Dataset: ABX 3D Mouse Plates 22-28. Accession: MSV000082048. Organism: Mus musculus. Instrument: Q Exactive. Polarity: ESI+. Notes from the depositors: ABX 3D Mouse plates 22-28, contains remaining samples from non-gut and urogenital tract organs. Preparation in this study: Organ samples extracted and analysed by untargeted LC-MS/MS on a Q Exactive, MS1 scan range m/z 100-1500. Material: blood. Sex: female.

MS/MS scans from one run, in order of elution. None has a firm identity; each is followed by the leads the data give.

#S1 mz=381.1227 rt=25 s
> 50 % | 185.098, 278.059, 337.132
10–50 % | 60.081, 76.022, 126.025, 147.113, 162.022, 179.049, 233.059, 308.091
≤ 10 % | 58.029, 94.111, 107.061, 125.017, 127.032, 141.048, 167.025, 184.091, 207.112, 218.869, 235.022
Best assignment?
Losses from the precursor: CO2 to 337.132. Formula candidates: C16H21N4O5S+ (score 0.55, explains 89%). The first would be C16H20N4O5S as [M+H]+. If C16H21N4O5S+: main product ions: 337.132 C15H21N4O3S+, 278.059 C12H12N3O3S+, 76.022 C2H6NS+, 60.081 C3H10N+. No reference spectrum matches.

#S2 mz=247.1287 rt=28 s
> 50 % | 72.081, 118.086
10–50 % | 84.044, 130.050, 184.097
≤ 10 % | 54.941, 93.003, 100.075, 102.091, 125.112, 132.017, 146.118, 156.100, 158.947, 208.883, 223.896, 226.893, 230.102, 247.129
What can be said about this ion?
Losses from the precursor: C5H7NO3 to 118.086. Fragments: 184.097 C9H14NO3+, 118.086 C5H12NO2+, 84.044 C4H6NO+, 72.081 C4H10N+. [M+H]+ of C10H18N2O5; best candidate, uncertain: gamma-glutamylvaline, CC(C)C(NC(=O)CCC(N)C(=O)O)C(=O)O. Likely class: Carboxylic acids and derivatives.
Ranked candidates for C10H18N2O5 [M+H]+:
- gamma-glutamylvaline, CC(C)C(NC(=O)CCC(N)C(=O)O)C(=O)O (0.70)
- 2-amino-5-[[(1S)-1-carboxybutyl]amino]-5-oxopentanoic acid, CCCC(NC(=O)CCC(N)C(=O)O)C(=O)O (0.04)
- none of these (0.26)

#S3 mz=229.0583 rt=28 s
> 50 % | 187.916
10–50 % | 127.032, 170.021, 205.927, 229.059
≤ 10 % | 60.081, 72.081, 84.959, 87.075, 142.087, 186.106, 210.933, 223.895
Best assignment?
Small ions: 72.081 C4H10N+, 60.081 C3H10N+. No confident formula. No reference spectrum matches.

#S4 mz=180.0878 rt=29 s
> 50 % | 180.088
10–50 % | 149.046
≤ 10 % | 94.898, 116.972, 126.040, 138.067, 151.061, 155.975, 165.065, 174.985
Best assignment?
Losses from the precursor: CH5N to 149.046. Likely formula C7H9N5O ([M+H]+, ion C7H10N5O+).
Ranked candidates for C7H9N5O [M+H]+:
- 2-imino-1,3-dimethyl-7H-purin-6-one, Cn1c(=O)c2[nH]cnc2n(C)c1=N (0.17)
- 2-amino-7,9-dimethyl-6-oxo-1H-purin-9-ium-1-ide, Cn1c[n+](C)c2nc(N)[n-]c(=O)c21 (0.09)
- 6-Imino-1,9-dimethyl-8-oxopurine, Cn1cnc2c([nH]c(=O)n2C)c1=N (0.06)
- none of these (0.68)

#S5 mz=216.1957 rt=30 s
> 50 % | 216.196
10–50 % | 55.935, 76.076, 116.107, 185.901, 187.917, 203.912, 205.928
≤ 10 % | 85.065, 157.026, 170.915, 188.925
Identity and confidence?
Likely formula C12H25NO2 ([M+H]+, ion C12H26NO2+).

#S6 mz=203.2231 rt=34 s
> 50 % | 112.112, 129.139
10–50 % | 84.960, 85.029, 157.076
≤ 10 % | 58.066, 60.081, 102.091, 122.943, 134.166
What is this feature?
Assigned ions: 129.139 C7H17N2+, 60.081 C3H10N+, 58.066 C3H8N+. C10H26N4, seen as [M+H]+; assigned to Spermine, NCCCNCCCCNCCCN. Much of the strong signal is not assigned to this ion.

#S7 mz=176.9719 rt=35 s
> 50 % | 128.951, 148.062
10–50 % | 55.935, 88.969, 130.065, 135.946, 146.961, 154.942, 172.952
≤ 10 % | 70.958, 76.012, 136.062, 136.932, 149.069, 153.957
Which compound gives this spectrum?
Likely inorganic or metal-containing ion.

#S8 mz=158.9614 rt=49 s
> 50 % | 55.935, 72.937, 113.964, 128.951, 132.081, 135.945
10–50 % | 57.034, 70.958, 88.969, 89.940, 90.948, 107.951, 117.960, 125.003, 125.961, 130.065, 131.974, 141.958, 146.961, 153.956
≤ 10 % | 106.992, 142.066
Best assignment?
Likely inorganic or metal-containing ion.

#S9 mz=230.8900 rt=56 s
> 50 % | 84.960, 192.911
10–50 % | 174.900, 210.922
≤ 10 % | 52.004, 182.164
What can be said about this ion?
Likely inorganic or metal-containing ion.

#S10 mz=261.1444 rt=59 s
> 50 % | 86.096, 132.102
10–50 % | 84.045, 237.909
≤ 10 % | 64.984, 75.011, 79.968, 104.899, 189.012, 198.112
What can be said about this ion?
Losses from the precursor: C5H7NO3 to 132.102. [M+H]+ of C11H20N2O5; a weak lead is gamma-Glutamylleucine, CC(C)CC(NC(=O)CCC(N)C(=O)O)C(=O)O or something close to it. Likely class: Carboxylic acids and derivatives.
Ranked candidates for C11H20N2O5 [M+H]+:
- gamma-Glutamylleucine, CC(C)CC(NC(=O)CCC(N)C(=O)O)C(=O)O (0.56)
- gamma-Glu-Ile, CCC(C)C(NC(=O)CCC(N)C(=O)O)C(=O)O (0.15)
- 2-[[(4S)-4-amino-4-carboxybutanoyl]amino]hexanoic acid, CCCCC(NC(=O)CCC(N)C(=O)O)C(=O)O (0.08)
- none of these (0.21)

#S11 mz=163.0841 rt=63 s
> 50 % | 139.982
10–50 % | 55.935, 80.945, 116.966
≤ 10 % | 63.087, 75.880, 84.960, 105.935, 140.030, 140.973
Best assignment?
Likely inorganic or metal-containing ion.

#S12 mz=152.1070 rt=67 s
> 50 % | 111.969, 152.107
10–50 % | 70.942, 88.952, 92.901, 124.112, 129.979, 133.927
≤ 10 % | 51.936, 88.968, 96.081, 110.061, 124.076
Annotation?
Likely inorganic or metal-containing ion.

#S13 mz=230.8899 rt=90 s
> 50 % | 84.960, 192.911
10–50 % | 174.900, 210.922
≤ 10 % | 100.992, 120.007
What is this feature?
Likely inorganic or metal-containing ion.

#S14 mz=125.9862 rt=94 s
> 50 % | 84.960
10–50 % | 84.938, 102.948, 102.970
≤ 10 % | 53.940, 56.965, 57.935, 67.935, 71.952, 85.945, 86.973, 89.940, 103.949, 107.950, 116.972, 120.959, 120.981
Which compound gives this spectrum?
Likely inorganic or metal-containing ion.

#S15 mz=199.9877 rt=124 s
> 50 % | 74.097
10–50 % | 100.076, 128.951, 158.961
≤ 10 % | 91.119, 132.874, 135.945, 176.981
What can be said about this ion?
No confident formula. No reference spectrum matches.

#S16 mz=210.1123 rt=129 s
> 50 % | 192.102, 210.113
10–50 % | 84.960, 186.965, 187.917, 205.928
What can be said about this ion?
Losses from the precursor: H2O to 192.102. Likely formula C11H15NO3 ([M+H]+, ion C11H16NO3+).

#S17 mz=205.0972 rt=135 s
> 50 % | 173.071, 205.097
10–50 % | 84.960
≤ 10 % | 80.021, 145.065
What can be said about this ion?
Losses from the precursor: CH4O to 173.071. Likely formula C11H12N2O2 ([M+H]+, ion C11H13N2O2+).
Ranked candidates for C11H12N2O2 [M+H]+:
- 2-(dimethoxymethyl)-1,8-naphthyridine, COC(OC)c1ccc2cccnc2n1 (0.12)
- none of these (0.88)

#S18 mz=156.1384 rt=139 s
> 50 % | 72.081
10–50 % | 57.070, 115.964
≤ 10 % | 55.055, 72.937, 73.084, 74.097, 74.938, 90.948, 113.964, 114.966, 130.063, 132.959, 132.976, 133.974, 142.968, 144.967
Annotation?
Likely formula C9H17NO ([M+H]+, ion C9H18NO+).

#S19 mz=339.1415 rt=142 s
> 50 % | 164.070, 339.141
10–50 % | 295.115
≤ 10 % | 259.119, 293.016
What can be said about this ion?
Ion formula probably C15H24NaO7+. A better scan would help confirm this.

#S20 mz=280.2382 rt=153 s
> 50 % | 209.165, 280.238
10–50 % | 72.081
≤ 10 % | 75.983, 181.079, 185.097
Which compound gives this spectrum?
Fragments: 209.165 C12H21N2O+, 72.081 C4H10N+. Likely formula C16H29N3O ([M+H]+, ion C16H30N3O+).
Ranked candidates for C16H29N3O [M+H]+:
- CC(C)CC1(c2nnc(CCNC(C)C)o2)CCCC1 (0.06)
- CCCNCCc1nnc(C2(CC(C)C)CCCC2)o1 (0.04)
- CC(C)NCc1nnc(C2CCC(C(C)(C)C)CC2)o1 (0.03)
- none of these (0.87)

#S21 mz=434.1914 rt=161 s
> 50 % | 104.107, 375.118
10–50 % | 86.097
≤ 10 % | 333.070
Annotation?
Losses from the precursor: C3H9N to 375.118. Assigned ions: 375.118 C14H25NaO8P+, 333.070 C11H19NaO8P+, 104.107 C5H14NO+, 86.097 C5H12N+. Likely formula C17H34NO8P ([M+Na]+, ion C17H34NNaO8P+). Likely class: Glycerophospholipids.

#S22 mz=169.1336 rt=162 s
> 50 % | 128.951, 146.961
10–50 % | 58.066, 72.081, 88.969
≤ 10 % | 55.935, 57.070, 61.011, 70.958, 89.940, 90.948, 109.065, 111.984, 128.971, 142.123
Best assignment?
Ion formula probably C9H17N2O+. This ion alone may not settle the call. Much of the strong signal is not assigned to this ion.
